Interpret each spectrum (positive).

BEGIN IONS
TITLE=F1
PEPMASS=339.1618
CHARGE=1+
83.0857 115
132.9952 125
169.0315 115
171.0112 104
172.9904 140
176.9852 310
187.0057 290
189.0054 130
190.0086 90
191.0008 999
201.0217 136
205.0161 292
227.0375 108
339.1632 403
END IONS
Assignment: Low-mass fragments fit 83.0857 C6H11+. RT = 7.9 min

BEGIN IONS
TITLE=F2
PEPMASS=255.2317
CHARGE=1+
55.0548 71 C4H7+
57.0705 116 C4H9+
69.0701 150 C5H9+
71.0859 75 C5H11+
76.9700 61
81.0701 303 C6H9+
95.0857 272 C7H11+
97.1008 137 C7H13+
109.1015 131 C8H13+
110.1047 67
123.1170 103 C9H15+
135.1163 93 C10H15+
214.2163 776
255.2314 999 C16H31O2+ (precursor)
END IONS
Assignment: Composition C16H31O2+; not identified further. Confidence 1.00. RT = 6.7 min

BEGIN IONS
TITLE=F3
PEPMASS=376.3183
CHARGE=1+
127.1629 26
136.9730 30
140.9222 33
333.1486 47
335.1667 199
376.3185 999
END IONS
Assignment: Composition C22H43NNaO2+; not identified further. Another ion of the same compound would help confirm this. RT = 8.0 min

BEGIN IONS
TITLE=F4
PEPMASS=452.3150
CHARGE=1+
81.0700 73 C6H9+
91.0546 49 C7H7+
109.1005 45 C8H13+
119.0856 73 C9H11+
120.0808 999 C8H10N+
133.1012 46 C10H13+
166.0862 851 C9H12NO2+
171.1172 41 C13H15+
185.1322 42 C14H17+
189.1644 44 C14H21+
203.1798 63 C15H23+
269.2260 85 C20H29+
287.2370 222 C20H31O+
336.2591 39
END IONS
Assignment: Tentatively the lipid FA 20:4 amide of phenylalanine (C29H41NO3, [M+H]+). Confidence 0.70. RT = 7.9 min

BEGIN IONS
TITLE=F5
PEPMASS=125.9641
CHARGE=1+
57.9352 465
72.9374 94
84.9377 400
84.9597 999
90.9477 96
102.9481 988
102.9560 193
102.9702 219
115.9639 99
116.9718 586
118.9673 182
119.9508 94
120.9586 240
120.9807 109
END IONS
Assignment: Likely inorganic or metal-containing ion. Confidence 0.80. RT = 11.9 min

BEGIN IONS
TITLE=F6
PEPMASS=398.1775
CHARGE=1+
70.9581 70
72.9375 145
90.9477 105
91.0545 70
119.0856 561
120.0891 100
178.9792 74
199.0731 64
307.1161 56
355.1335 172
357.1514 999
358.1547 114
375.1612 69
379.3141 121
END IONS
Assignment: Likely iron adduct ion: FeC16H38O5S+. Confidence 0.50. RT = 6.6 min

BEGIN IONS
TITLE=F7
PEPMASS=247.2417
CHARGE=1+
67.0546 130 C5H7+
79.0542 135 C6H7+
81.0701 388 C6H9+
93.0699 110 C7H9+
95.0855 323 C7H11+
107.0856 251 C8H11+
109.1012 162 C8H13+
121.1011 444 C9H13+
124.0868 748
135.1168 609 C10H15+
149.1325 397 C11H17+ (C7H14 lost)
163.1482 67 C12H19+ (C6H12 lost)
191.1798 94 C14H23+ (C4H8 lost)
247.2425 999 C18H31+ (precursor)
END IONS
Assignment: Composition C18H31+; not identified further. Confidence 1.00. RT = 7.8 min

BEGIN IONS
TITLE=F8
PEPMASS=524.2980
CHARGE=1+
88.0393 559 C3H6NO2+
95.0848 84 C7H11+
106.0500 312 C3H8NO3+
155.0101 280 C3H8O5P+
194.9406 75
202.2289 85
202.8244 80
233.9039 82
261.8152 84
265.2497 87
339.2889 999 C21H39O3+
371.3549 80
469.9813 84
496.4969 81
END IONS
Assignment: Probably LPS 18:1, C24H46NO9P, as [M+H]+. Confidence 0.81. RT = 6.3 min

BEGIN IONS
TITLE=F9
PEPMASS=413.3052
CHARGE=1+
95.0857 131 C7H11+
97.0642 88 C6H9O+
109.1011 103 C8H13+
119.0860 78 C9H11+
121.1009 107 C9H13+
135.1172 139 C10H15+
161.0957 118 C11H13O+
163.1113 77 C11H15O+
175.1111 94 C12H15O+
277.2159 446 C18H29O2+
341.2860 74
367.3019 135
380.9764 81
413.3063 999 C27H41O3+ (precursor)
END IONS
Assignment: Ion formula probably C27H41O3+. Class: Steroids and steroid derivatives. Confidence 0.71. RT = 7.3 min.
Candidates, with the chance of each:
  CC(CCCC(C)C1CCC2C3CC=C4C=C(O)C=CC4(C)C3CCC12C)C(=O)O as [M+H]+: 0.13
  Calcipotriol, C=C1C(=CC=C2CCCC3(C)C2CCC3C(C)C=CC(O)C2CC2)CC(O)CC1O as [M+H]+: 0.05
  CC(C)C(=O)CCC(C)C1CCC2C3C4OC4C4=CC(=O)CCC4(C)C3CCC12C as [M+H]+: 0.05
  CC(CCCC(C)C1CCC2C3C(O)CC4=CC(=O)CCC4(C)C3CCC12C)C(=O)O as [M+H-H2O]+: 0.04
  other: 0.73

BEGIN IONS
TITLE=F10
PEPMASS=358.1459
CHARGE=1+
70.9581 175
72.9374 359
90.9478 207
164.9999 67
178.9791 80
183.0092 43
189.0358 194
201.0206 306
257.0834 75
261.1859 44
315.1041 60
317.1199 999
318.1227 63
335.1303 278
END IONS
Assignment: Likely iron adduct ion: FeC16H31N2OCl+. Confidence 0.67. RT = 5.8 min

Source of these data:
Organism: Rattus norvegicus
MS platform: Q Exactive
Preparation in this study: Plasma extracted with methanol-water (4:1); reverse-phase C18 LC-MS/MS, positive electrospray, Q Exactive.
Study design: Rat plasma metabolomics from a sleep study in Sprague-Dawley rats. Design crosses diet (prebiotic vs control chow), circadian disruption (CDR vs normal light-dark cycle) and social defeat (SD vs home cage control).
Light cycle: circadian disruption
Latitude and longitude as deposited: 40.10 N, 102.50 W
Strain: Sprague-Dawley
Time: day 60
Method: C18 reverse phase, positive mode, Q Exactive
Material: blood plasma
Extract: methanol-water (4:1)
Treatment: prebiotic diet
Project: ONR Primary - Rat - plasma
Tags: GNPS, ONR, sleep, metabolomics
